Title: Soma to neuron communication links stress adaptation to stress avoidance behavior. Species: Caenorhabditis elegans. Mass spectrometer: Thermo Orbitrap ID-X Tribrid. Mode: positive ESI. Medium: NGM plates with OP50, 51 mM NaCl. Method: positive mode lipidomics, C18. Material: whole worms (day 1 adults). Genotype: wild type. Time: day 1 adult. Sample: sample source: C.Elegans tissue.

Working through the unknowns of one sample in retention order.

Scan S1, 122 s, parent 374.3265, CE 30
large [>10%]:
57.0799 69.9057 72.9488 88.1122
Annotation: Tentative composition C21H44NO4+. Some main peaks are unassigned, so the spectrum may be mixed. The spectrum may be mixed.

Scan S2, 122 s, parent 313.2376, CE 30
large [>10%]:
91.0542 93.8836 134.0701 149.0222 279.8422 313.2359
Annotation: Tentative composition C18H33O4+. A better scan would help confirm this. The spectrum may be mixed.

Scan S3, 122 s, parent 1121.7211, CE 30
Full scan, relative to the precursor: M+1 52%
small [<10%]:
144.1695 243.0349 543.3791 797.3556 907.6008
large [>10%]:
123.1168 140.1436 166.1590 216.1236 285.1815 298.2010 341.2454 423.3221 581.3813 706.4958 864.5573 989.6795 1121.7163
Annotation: Neutral losses: C5H8O4 to 989.6795. Fragments with one fitting formula: 166.1590 C11H20N+, 140.1436 C9H18N+, 123.1168 C9H15+. No formula scored well. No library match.

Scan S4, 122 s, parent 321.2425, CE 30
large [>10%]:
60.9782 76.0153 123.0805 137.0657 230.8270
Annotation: Tentative composition C20H33O3+. Some main peaks are unassigned, so the spectrum may be mixed. The spectrum may be mixed.

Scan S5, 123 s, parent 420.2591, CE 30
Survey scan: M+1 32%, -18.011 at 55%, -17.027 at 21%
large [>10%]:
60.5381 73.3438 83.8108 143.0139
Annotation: Tentative composition C20H38NO8+. A better scan would help confirm this. Some main peaks are unassigned, so the spectrum may be mixed.

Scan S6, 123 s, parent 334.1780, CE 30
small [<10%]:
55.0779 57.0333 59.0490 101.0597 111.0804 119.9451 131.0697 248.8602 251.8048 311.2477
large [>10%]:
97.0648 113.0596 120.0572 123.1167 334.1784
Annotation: Fragments with one fitting formula: 131.0697 C6H11O3+, 123.1167 C9H15+, 113.0596 C6H9O2+, 101.0597 C5H9O2+, 97.0648 C6H9O+. Candidate ion formulas, none certain: C15H29NO5P+ (77% of fragment height); C16H29ClNO4+ (77% of fragment height). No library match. The spectrum may be mixed.

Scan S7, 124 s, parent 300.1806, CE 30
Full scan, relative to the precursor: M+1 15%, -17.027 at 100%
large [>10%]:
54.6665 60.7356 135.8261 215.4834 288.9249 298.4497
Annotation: Tentative composition C15H26NO5+. A better scan would help confirm this. Some main peaks are unassigned, so the spectrum may be mixed.

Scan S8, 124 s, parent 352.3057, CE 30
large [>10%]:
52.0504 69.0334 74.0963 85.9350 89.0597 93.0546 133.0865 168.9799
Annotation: Composition C18H42NO5+; not identified further. Likely class: Organooxygen compounds. A better scan would help confirm this. Estimated probability 0.97. The spectrum may be mixed.
Peak formulas, by exact mass: 93.0546: C3H9O3+; 69.0334: C4H5O+

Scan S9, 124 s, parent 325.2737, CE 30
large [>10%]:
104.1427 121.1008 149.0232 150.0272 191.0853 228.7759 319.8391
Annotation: Tentative composition C20H37O3+. A better scan would help confirm this. Some main peaks are unassigned, so the spectrum may be mixed. The spectrum may be mixed.

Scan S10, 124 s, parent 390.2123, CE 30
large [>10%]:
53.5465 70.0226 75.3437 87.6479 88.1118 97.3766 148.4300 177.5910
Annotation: Tentative composition C18H32NO8+. A better scan would help confirm this. Some main peaks are unassigned, so the spectrum may be mixed. The spectrum may be mixed.

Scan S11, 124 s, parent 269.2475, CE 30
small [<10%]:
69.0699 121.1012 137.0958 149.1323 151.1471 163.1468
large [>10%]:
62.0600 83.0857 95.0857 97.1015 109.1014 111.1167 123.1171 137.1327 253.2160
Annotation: C17H33O2+; most likely C17H32O2 as [M+H]+. No structure assigned. Estimated probability 0.72. The spectrum may be mixed.
Peak formulas, by exact mass: 253.2160: C16H29O2+ (loss of CH4); 151.1471: C11H19+; 137.1327: C10H17+; 137.0958: C9H13O+; 123.1171: C9H15+; 121.1012: C9H13+; 111.1167: C8H15+; 109.1014: C8H13+; 97.1015: C7H13+; 95.0857: C7H11+; 83.0857: C6H11+; 69.0699: C5H9+

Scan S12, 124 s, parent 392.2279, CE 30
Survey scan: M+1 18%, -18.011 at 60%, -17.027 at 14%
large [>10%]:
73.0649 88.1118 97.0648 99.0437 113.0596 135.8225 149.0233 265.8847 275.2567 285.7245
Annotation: Tentative composition C18H34NO8+. A better scan would help confirm this. Estimated probability 0.78.
Peak formulas, by exact mass: 149.0233: C8H5O3+; 113.0596: C6H9O2+; 99.0437: C5H7O2+; 97.0648: C6H9O+; 88.1118: C5H14N+; 73.0649: C4H9O+

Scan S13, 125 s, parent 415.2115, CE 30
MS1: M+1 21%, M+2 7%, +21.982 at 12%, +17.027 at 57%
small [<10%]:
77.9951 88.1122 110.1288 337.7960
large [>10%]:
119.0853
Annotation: Tentative composition C24H31O6+. A better scan would help confirm this. Estimated probability 0.82.
Possible structures (probability): Schizandrin, COc1cc2c(c(OC)c1OC)-c1c(cc(OC)c(OC)c1OC)CC(C)(O)C(C)C2 as [M+H-H2O]+ (0.27); Dimethyldibenzylidene sorbitol, Cc1ccc(C2OC3COC(c4ccc(C)c(C)c4)OC3C(C(O)CO)O2)cc1C as [M+H]+ (0.03); other (0.70)
Peak formulas, by exact mass: 119.0853: C9H11+

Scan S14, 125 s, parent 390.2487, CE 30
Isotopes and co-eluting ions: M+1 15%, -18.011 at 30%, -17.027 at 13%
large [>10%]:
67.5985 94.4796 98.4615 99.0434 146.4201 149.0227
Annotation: Tentative composition C19H36NO7+. A better scan would help confirm this. Some main peaks are unassigned, so the spectrum may be mixed.

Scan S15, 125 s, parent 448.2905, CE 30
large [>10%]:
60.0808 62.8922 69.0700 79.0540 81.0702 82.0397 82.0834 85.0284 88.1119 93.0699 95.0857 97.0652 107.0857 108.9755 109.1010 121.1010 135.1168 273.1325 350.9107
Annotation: Candidate ion formulas, none certain: C22H42NO8+ (75% of fragment height). Assuming C22H42NO8+: fragment formulas: 273.1325 C13H21O6+, 135.1168 C10H15+, 121.1010 C9H13+, 109.1010 C8H13+, 107.0857 C8H11+, 97.0652 C6H9O+, 95.0857 C7H11+, 93.0699 C7H9+, 85.0284 C4H5O2+, 81.0702 C6H9+, 79.0540 C6H7+, 69.0700 C5H9+. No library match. The spectrum may be mixed.

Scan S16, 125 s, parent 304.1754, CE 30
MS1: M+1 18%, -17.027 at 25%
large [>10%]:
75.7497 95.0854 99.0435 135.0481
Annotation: Tentative composition C14H26NO6+. A better scan would help confirm this. Estimated probability 0.71.
Possible structures for C14H22O6 [M+NH4]+ (probability): C=C(C)C(=O)OCCOCCOCCOC(=O)C(=C)C (0.30); other (0.70)
Peak formulas, by exact mass: 99.0435: C5H7O2+; 95.0854: C7H11+
